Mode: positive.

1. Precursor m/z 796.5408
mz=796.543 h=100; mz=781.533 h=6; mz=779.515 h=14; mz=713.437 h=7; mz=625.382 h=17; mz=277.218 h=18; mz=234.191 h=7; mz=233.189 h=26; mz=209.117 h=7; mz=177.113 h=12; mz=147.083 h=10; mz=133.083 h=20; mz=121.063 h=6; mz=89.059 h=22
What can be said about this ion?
Tentative composition C40H78NO14+. tR 829 s.
Possible structures for C40H74O14 [M+NH4]+ (probability): CCCCCCCCc1ccc(OCCOCCOCCOCCOCCOCCOCCOCCOCCOCCOCCOCCOCCO)cc1, p=0.18; Triton X-100.13, CC(C)(C)CC(C)(C)c1ccc(OCCOCCOCCOCCOCCOCCOCCOCCOCCOCCOCCOCCOCCO)cc1, p=0.11; other, p=0.71
Peak assignments: 796.543: C40H78NO14+ precursor; 779.515: C40H75O14+ (loss of NH3); 625.382: C30H57O13+ (loss of C10H21NO); 277.218: C18H29O2+; 233.189: C16H25O+; 209.117: C12H17O3+; 177.113: C8H17O4+; 121.063: C8H9O+; 89.059: C4H9O2+

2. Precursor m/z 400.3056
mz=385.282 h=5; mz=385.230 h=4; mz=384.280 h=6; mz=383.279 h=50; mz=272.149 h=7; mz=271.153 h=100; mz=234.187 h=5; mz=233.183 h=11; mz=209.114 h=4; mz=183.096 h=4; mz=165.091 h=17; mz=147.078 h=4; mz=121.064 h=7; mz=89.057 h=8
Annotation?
Tentatively Triton X-45(n=4), CC(C)(C)CC(C)(C)c1ccc(OCCOCCOCCOCCO)cc1 (C22H38O5, [M+NH4]+). Class: Benzene and substituted derivatives. tR 834 s.
Possible structures for C22H38O5 [M+NH4]+ (probability): Triton X-45(n=4), CC(C)(C)CC(C)(C)c1ccc(OCCOCCOCCOCCO)cc1, p=0.66; CCCCCC(C)(C)c1ccc(OCCOCCOCCOCCO)cc1, p=0.03; other, p=0.31
Peak assignments: 383.279: C22H39O5+ (loss of NH3); 272.149: C13H22NO5+ (loss of C9H20); 271.153: C14H23O5+ (loss of C8H19N); 165.091: C10H13O2+; 121.064: C8H9O+

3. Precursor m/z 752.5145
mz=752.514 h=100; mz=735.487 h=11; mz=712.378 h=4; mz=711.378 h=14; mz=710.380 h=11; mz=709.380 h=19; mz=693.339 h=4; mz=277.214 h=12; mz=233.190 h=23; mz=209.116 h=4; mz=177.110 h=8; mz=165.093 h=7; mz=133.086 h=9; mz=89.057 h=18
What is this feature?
Ion C38H74NO13+, likely [M+NH4]+ of C38H70O13; structure open. tR 827 s.

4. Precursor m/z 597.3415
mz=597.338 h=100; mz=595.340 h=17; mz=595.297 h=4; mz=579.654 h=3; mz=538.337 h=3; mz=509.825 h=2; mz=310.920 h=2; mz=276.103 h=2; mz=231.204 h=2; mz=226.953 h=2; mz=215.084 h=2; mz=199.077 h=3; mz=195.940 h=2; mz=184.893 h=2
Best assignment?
The ion is C30H54KO9+. Another ion of the same compound would help confirm this. tR 831 s.

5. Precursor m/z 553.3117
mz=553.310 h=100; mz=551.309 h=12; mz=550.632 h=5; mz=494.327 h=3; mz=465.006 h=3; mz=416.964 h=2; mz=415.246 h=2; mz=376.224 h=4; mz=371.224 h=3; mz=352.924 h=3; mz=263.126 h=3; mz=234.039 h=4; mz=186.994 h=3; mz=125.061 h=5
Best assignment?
Tentative composition C28H50KO8+. Another ion of the same compound would help confirm this. tR 839 s.

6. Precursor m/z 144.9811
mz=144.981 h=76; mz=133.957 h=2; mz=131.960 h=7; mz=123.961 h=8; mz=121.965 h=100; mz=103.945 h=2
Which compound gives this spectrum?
Likely inorganic or metal-containing ion. tR 837 s.

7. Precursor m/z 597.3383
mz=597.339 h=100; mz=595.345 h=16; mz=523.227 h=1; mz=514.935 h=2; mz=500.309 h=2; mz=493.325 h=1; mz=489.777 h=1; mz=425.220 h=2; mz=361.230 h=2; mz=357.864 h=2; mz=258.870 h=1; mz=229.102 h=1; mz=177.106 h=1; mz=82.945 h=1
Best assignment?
The ion is C30H54KO9+. Another ion of the same compound would help confirm this. tR 828 s.

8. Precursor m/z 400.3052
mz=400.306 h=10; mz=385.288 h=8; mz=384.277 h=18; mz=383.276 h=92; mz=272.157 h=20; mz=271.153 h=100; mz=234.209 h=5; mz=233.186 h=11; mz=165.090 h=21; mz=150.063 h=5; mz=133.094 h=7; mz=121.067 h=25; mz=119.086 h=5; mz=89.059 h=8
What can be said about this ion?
Tentatively Triton X-45(n=4), CC(C)(C)CC(C)(C)c1ccc(OCCOCCOCCOCCO)cc1 (C22H38O5, [M+NH4]+). Class: Benzene and substituted derivatives. tR 837 s.
Possible structures for C22H38O5 [M+NH4]+ (probability): Triton X-45(n=4), CC(C)(C)CC(C)(C)c1ccc(OCCOCCOCCOCCO)cc1, p=0.66; CCCCCC(C)(C)c1ccc(OCCOCCOCCOCCO)cc1, p=0.03; other, p=0.31
Peak assignments: 400.306: C22H42NO5+ precursor; 383.276: C22H39O5+ (loss of NH3); 271.153: C14H23O5+ (loss of C8H19N); 165.090: C10H13O2+; 119.086: C9H11+

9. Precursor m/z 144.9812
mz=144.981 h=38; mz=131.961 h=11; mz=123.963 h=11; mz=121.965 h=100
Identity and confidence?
Likely inorganic or metal-containing ion. tR 841 s.

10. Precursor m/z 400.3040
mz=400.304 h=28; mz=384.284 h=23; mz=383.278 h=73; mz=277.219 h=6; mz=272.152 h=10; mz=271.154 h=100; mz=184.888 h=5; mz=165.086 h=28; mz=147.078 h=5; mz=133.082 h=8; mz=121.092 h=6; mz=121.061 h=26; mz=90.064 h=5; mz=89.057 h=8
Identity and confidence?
Tentatively Triton X-45(n=4), CC(C)(C)CC(C)(C)c1ccc(OCCOCCOCCOCCO)cc1 (C22H38O5, [M+NH4]+). Class: Benzene and substituted derivatives. A better scan would help confirm this. tR 836 s.
Possible structures for C22H38O5 [M+NH4]+ (probability): Triton X-45(n=4), CC(C)(C)CC(C)(C)c1ccc(OCCOCCOCCOCCO)cc1, p=0.65; other, p=0.35
Peak assignments: 400.304: C22H42NO5+ precursor; 383.278: C22H39O5+ (loss of NH3); 271.154: C14H23O5+ (loss of C8H19N)

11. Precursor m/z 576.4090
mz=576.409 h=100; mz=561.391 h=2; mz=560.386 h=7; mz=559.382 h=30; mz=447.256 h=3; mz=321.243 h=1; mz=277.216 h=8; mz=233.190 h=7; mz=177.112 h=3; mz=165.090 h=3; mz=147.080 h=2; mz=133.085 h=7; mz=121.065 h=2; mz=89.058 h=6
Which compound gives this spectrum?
[M+NH4]+ of C30H54O9, probably Anapoe-X-114, CC(C)(C)CC(C)(C)c1ccc(OCCOCCOCCOCCOCCOCCOCCOCCO)cc1. tR 838 s.
Possible structures for C30H54O9 [M+NH4]+ (probability): Anapoe-X-114, CC(C)(C)CC(C)(C)c1ccc(OCCOCCOCCOCCOCCOCCOCCOCCO)cc1, p=0.75; CCCCCCCCc1ccc(OCCOCCOCCOCCOCCOCCOCCOCCO)cc1, p=0.04; other, p=0.21
Peak assignments: 576.409: C30H58NO9+ precursor; 559.382: C30H55O9+ (loss of NH3); 447.256: C22H39O9+ (piece *c1ccc(OCCOCCOCCOCCOCCOCCOCCOCCO)cc1); 277.216: C18H29O2+ (piece *CCOCCOc1ccc(C(C)(C)CC(C)(C)C)cc1); 233.190: C16H25O+ (piece *CCOc1ccc(C(C)(C)CC(C)(C)C)cc1); 177.112: C8H17O4+ (piece *CCOCCOCCOCCO); 165.090: C10H13O2+; 147.080: C10H11O+; 133.085: C6H13O3+ (piece *CCOCCOCCO); 121.065: C8H9O+; 89.058: C4H9O2+ (piece *CCOCCO)

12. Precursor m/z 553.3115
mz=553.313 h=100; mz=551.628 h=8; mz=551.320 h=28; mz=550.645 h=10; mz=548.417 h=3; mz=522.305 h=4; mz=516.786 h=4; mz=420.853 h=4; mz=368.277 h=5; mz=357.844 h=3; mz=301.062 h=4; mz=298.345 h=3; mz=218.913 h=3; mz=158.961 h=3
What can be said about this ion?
Tentative composition C28H50KO8+. Another ion of the same compound would help confirm this. tR 841 s.

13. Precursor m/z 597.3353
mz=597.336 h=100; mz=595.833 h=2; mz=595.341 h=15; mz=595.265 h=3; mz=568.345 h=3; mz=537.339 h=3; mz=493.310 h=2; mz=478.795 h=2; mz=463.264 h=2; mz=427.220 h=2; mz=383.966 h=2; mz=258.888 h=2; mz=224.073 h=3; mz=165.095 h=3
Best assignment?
Tentative composition C30H54KO9+. Another ion of the same compound would help confirm this. tR 830 s.

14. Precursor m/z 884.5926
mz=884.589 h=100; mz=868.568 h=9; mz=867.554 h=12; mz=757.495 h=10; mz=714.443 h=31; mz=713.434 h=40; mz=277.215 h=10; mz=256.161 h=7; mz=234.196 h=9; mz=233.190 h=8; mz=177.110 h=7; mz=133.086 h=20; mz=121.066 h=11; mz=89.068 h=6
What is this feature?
Unassigned. tR 835 s.

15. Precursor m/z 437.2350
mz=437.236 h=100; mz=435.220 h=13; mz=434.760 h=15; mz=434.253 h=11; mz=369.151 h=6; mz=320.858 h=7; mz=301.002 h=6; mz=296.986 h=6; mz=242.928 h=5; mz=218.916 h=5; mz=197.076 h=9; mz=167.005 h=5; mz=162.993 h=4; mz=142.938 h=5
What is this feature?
The ion is C18H38NaO10+. Another ion of the same compound would help confirm this. tR 845 s.

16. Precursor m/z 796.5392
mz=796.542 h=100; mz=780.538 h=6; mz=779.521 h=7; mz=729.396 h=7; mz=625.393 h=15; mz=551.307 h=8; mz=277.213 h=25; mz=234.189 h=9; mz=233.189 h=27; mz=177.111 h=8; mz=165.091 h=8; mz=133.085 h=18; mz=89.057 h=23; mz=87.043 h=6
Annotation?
Tentatively Triton X-100.13, CC(C)(C)CC(C)(C)c1ccc(OCCOCCOCCOCCOCCOCCOCCOCCOCCOCCOCCOCCOCCO)cc1 or a related isomer (C40H74O14, [M+NH4]+). A better scan would help confirm this. tR 826 s.
Possible structures for C40H74O14 [M+NH4]+ (probability): Triton X-100.13, CC(C)(C)CC(C)(C)c1ccc(OCCOCCOCCOCCOCCOCCOCCOCCOCCOCCOCCOCCOCCO)cc1, p=0.30; CCCCCCCCc1ccc(OCCOCCOCCOCCOCCOCCOCCOCCOCCOCCOCCOCCOCCO)cc1, p=0.12; other, p=0.58
Peak assignments: 796.542: C40H78NO14+ precursor; 551.307: C26H47O12+; 277.213: C18H29O2+; 233.189: C16H25O+; 177.111: C8H17O4+; 165.091: C10H13O2+; 133.085: C6H13O3+; 87.043: C4H7O2+

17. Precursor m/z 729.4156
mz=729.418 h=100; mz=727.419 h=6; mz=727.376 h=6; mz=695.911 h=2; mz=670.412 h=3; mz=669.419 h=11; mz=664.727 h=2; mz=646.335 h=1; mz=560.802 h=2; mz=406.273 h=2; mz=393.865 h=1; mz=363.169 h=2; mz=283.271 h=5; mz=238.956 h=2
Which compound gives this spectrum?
The ion is C36H66KO12+. Another ion of the same compound would help confirm this. tR 832 s.

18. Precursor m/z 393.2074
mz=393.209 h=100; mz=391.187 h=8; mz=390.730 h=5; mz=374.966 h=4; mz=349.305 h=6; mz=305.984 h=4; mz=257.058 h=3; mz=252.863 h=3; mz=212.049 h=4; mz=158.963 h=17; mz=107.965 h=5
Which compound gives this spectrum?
Tentative composition C16H34NaO9+. Another ion of the same compound would help confirm this. tR 836 s.

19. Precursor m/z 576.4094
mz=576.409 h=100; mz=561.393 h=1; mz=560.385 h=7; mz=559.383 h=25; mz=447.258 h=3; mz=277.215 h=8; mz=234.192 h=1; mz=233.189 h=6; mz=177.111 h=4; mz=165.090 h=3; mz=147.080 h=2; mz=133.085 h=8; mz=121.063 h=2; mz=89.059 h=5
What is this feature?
[M+NH4]+ of C30H54O9, probably Anapoe-X-114, CC(C)(C)CC(C)(C)c1ccc(OCCOCCOCCOCCOCCOCCOCCOCCO)cc1. tR 841 s.
Possible structures for C30H54O9 [M+NH4]+ (probability): Anapoe-X-114, CC(C)(C)CC(C)(C)c1ccc(OCCOCCOCCOCCOCCOCCOCCOCCO)cc1, p=0.75; CCCCCCCCc1ccc(OCCOCCOCCOCCOCCOCCOCCOCCO)cc1, p=0.04; other, p=0.21
Peak assignments: 576.409: C30H58NO9+ precursor; 559.383: C30H55O9+ (loss of NH3); 447.258: C22H39O9+ (piece *c1ccc(OCCOCCOCCOCCOCCOCCOCCOCCO)cc1); 277.215: C18H29O2+ (piece *CCOCCOc1ccc(C(C)(C)CC(C)(C)C)cc1); 233.189: C16H25O+ (piece *CCOc1ccc(C(C)(C)CC(C)(C)C)cc1); 177.111: C8H17O4+ (piece *CCOCCOCCOCCO); 165.090: C10H13O2+; 147.080: C10H11O+; 133.085: C6H13O3+ (piece *CCOCCOCCO); 121.063: C8H9O+; 89.059: C4H9O2+ (piece *CCOCCO)

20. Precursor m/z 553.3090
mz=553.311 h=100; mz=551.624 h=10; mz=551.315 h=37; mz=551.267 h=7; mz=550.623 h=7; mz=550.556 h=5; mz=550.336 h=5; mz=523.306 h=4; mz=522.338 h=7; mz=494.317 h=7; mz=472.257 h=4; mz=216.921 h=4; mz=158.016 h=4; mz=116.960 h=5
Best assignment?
Tentative composition C28H50KO8+. Another ion of the same compound would help confirm this. tR 843 s.

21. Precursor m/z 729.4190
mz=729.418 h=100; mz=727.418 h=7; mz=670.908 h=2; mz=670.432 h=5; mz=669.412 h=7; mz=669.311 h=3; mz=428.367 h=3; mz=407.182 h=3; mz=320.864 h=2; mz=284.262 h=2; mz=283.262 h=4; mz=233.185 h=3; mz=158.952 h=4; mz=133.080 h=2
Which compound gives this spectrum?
The ion is C36H66KO12+. Another ion of the same compound would help confirm this. tR 831 s.

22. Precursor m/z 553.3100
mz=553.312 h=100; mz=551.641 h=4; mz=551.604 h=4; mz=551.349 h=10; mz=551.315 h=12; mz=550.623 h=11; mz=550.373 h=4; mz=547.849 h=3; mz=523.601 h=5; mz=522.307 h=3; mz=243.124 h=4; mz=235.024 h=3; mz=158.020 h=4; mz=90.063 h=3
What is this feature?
Tentative composition C28H50KO8+. Another ion of the same compound would help confirm this. tR 842 s.

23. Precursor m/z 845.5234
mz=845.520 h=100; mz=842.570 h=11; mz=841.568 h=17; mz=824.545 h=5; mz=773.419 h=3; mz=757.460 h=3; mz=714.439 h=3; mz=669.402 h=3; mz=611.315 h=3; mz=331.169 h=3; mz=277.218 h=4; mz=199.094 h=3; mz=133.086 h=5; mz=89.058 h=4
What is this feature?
Tentative composition C42H78NaO15+. Another ion of the same compound would help confirm this. tR 825 s.

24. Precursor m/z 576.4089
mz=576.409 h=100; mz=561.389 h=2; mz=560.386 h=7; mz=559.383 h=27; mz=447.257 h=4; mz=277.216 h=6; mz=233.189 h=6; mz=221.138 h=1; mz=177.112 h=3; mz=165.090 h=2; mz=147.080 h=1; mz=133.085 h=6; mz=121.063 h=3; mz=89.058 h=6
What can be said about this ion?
[M+NH4]+ of C30H54O9, probably Anapoe-X-114, CC(C)(C)CC(C)(C)c1ccc(OCCOCCOCCOCCOCCOCCOCCOCCO)cc1. Class: Benzene and substituted derivatives. tR 842 s.
Possible structures for C30H54O9 [M+NH4]+ (probability): Anapoe-X-114, CC(C)(C)CC(C)(C)c1ccc(OCCOCCOCCOCCOCCOCCOCCOCCO)cc1, p=0.75; CCCCCCCCc1ccc(OCCOCCOCCOCCOCCOCCOCCOCCO)cc1, p=0.04; other, p=0.21
Peak assignments: 576.409: C30H58NO9+ precursor; 559.383: C30H55O9+ (loss of NH3); 447.257: C22H39O9+ (piece *c1ccc(OCCOCCOCCOCCOCCOCCOCCOCCO)cc1); 277.216: C18H29O2+ (piece *CCOCCOc1ccc(C(C)(C)CC(C)(C)C)cc1); 233.189: C16H25O+ (piece *CCOc1ccc(C(C)(C)CC(C)(C)C)cc1); 221.138: C10H21O5+ (piece *CCOCCOCCOCCOCCO); 177.112: C8H17O4+ (piece *CCOCCOCCOCCO); 165.090: C10H13O2+; 147.080: C10H11O+; 133.085: C6H13O3+ (piece *CCOCCOCCO); 121.063: C8H9O+; 89.058: C4H9O2+ (piece *CCOCCO)

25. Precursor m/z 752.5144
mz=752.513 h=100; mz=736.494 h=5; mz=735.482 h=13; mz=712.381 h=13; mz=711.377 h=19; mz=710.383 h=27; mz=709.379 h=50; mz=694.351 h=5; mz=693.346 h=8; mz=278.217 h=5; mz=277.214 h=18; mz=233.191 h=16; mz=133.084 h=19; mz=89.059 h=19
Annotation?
The ion is C38H74NO13+. tR 824 s.

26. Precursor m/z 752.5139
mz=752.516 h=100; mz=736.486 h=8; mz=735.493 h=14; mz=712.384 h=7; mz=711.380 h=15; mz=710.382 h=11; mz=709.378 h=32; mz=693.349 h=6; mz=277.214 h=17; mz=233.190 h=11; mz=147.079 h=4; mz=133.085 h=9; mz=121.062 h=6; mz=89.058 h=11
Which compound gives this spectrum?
The ion is C38H74NO13+. tR 826 s.
Peak assignments: 752.516: C38H74NO13+ precursor; 736.486: C37H70NO13+ (loss of CH4); 735.493: C38H71O13+ (loss of NH3); 277.214: C18H29O2+; 233.190: C16H25O+; 147.079: C10H11O+; 133.085: C6H13O3+; 89.058: C4H9O2+

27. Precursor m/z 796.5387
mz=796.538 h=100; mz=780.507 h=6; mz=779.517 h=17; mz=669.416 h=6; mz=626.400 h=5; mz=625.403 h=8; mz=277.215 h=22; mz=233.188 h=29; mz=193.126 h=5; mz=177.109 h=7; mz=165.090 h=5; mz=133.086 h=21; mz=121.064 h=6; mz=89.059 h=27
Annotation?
The ion is C40H78NO14+. A better scan would help confirm this. tR 827 s.
Peak assignments: 780.507: C39H74NO14+ (loss of CH4); 779.517: C40H75O14+ (loss of NH3); 277.215: C18H29O2+; 233.188: C16H25O+; 165.090: C10H13O2+; 133.086: C6H13O3+; 121.064: C8H9O+; 89.059: C4H9O2+

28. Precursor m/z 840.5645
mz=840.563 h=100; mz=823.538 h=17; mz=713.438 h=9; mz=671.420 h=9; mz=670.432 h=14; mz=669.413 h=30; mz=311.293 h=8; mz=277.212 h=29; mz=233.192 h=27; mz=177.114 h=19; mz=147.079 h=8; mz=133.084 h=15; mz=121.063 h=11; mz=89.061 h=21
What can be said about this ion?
Tentative composition C42H82NO15+. A better scan would help confirm this. tR 845 s.

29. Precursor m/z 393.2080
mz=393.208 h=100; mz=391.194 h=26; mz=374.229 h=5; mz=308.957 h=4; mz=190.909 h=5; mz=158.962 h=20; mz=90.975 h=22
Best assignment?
Tentative composition C16H34NaO9+. Another ion of the same compound would help confirm this. tR 846 s.

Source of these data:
Organism or sample type: Citrus sinensis
Instrument: maXis 4G
Study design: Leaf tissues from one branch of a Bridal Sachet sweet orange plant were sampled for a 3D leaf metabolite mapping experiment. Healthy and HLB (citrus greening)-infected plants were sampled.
Material: leaf
Extract: ethanol (100%)
Project: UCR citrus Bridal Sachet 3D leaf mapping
Tags: citrus, orange, HLB, greening, leaf
